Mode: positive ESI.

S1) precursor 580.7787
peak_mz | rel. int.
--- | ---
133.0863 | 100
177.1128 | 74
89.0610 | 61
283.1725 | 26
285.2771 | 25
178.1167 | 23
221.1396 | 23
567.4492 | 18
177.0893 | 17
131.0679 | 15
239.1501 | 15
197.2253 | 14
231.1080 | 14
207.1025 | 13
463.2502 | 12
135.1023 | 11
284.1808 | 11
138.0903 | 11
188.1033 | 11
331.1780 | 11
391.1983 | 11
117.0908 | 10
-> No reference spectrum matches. No formula scored well. By mass alone: 135.1023 C6H15O3+. RT 7.2 min.

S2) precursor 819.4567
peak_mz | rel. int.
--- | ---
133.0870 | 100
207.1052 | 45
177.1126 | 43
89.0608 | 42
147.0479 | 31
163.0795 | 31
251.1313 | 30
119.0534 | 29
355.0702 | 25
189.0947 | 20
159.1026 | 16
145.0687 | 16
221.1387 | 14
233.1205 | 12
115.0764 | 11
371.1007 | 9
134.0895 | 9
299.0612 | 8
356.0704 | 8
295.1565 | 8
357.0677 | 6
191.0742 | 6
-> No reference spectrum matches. No formula scored well. By mass alone: 115.0764 C6H11O2+, 89.0608 C4H9O2+. RT 7.5 min.

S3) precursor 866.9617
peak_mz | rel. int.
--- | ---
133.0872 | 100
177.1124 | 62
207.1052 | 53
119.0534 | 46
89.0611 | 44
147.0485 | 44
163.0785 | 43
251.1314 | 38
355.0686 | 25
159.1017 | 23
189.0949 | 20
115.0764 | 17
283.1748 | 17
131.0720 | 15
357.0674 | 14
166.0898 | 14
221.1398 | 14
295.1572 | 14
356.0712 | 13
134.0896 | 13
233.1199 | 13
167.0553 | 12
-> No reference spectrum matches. No formula scored well. By mass alone: 115.0764 C6H11O2+. RT 7.4 min.

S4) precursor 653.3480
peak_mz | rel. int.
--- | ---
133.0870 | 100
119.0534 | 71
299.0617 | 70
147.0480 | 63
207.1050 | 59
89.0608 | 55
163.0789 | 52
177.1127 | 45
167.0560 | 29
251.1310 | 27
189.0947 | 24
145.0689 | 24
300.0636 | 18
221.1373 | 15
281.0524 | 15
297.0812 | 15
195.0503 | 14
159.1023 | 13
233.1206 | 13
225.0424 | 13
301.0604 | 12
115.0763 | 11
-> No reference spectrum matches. No formula scored well. By mass alone: 115.0763 C6H11O2+, 89.0608 C4H9O2+. RT 7.0 min.

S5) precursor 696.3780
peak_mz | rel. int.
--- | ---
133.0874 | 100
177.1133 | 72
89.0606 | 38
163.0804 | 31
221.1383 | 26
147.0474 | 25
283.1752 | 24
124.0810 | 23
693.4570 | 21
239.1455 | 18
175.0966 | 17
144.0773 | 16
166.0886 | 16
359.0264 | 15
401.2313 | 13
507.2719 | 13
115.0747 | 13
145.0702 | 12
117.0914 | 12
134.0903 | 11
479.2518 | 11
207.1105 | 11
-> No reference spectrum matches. No formula scored well. By mass alone: 117.0914 C6H13O2+, 89.0606 C4H9O2+. RT 7.9 min.

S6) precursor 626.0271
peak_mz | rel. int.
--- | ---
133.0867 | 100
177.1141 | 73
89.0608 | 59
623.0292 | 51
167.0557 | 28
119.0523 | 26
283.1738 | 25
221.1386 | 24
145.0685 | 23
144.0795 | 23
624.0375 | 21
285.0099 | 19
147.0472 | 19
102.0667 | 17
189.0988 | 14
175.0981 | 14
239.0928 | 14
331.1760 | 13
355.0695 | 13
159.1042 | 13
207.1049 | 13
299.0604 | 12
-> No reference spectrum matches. No formula scored well. By mass alone: 89.0608 C4H9O2+. RT 7.4 min.

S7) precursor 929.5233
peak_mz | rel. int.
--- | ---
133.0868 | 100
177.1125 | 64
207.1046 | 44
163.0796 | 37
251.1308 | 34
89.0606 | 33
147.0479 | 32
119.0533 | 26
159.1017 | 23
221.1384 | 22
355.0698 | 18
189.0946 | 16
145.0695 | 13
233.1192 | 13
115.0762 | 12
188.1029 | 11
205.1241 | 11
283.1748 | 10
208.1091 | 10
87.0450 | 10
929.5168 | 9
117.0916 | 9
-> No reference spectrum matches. No formula scored well. By mass alone: 117.0916 C6H13O2+, 115.0762 C6H11O2+, 89.0606 C4H9O2+, 87.0450 C4H7O2+. RT 7.4 min.

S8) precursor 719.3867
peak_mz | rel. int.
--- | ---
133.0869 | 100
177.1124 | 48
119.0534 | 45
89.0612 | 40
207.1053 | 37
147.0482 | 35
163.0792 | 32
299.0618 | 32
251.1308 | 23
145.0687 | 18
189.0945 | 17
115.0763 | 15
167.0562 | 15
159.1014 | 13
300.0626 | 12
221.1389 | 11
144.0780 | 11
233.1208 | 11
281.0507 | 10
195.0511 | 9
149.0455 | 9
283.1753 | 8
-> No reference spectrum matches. No formula scored well. By mass alone: 115.0763 C6H11O2+. RT 7.0 min.

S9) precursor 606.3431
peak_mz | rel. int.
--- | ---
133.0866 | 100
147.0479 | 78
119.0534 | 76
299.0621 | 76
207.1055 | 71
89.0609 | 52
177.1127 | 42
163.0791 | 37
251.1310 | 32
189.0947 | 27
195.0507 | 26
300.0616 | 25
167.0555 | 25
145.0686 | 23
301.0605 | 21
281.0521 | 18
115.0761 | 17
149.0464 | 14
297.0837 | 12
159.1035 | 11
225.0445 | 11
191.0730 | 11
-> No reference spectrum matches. No formula scored well. By mass alone: 115.0761 C6H11O2+. RT 7.0 min.

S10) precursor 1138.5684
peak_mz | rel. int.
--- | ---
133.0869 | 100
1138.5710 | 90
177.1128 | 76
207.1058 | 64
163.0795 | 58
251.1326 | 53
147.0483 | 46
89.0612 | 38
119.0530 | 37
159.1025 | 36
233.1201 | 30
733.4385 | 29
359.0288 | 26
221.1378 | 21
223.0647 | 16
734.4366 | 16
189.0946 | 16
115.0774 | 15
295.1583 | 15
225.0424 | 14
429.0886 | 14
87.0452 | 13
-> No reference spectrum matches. No formula scored well. RT 7.2 min.

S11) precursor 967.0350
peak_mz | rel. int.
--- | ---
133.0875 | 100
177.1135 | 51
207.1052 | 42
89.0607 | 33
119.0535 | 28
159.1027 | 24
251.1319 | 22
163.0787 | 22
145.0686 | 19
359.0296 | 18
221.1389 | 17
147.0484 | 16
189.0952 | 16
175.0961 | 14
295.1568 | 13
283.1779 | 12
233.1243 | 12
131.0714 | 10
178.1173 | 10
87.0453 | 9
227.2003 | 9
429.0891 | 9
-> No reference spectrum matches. No formula scored well. By mass alone: 89.0607 C4H9O2+. RT 7.9 min.

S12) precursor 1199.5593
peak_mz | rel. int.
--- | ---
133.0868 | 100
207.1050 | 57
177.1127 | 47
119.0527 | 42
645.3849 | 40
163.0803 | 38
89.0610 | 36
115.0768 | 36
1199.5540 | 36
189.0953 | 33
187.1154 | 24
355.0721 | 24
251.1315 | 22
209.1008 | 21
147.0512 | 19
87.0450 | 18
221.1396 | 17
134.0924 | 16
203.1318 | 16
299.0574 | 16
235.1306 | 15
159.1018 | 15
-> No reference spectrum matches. No formula scored well. By mass alone: 87.0450 C4H7O2+. RT 8.3 min.

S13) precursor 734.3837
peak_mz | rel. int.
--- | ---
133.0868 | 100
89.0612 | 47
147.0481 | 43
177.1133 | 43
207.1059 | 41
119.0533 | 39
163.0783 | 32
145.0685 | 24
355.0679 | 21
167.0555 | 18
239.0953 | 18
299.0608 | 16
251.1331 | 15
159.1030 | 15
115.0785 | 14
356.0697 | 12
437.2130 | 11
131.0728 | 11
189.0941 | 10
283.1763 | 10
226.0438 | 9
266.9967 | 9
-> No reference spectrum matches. No formula scored well. RT 7.6 min.

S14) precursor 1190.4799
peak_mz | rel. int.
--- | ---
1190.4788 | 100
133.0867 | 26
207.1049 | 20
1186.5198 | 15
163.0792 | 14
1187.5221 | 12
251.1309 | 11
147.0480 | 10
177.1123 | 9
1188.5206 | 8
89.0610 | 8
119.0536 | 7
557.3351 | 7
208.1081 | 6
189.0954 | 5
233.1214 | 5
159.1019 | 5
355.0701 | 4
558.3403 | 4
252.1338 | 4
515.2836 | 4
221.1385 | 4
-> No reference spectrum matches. No formula scored well. RT 8.7 min.

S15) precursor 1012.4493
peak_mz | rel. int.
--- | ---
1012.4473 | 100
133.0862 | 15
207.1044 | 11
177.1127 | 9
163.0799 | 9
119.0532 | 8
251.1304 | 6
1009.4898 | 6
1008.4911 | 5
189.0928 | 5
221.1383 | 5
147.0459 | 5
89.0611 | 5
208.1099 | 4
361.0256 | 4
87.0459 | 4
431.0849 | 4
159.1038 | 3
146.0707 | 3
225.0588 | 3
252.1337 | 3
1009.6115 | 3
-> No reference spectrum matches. No formula scored well. By mass alone: 146.0707 C8H8N3+. RT 7.3 min.

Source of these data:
Organism: Homo sapiens
Instrument: maXis
Treatment: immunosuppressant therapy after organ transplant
Extract: methanol 100%
Method: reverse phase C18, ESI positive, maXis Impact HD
Clinical group: transplant recipients, chronic illness
Material: hand skin swab
Side: Right
Time: lab visit
Data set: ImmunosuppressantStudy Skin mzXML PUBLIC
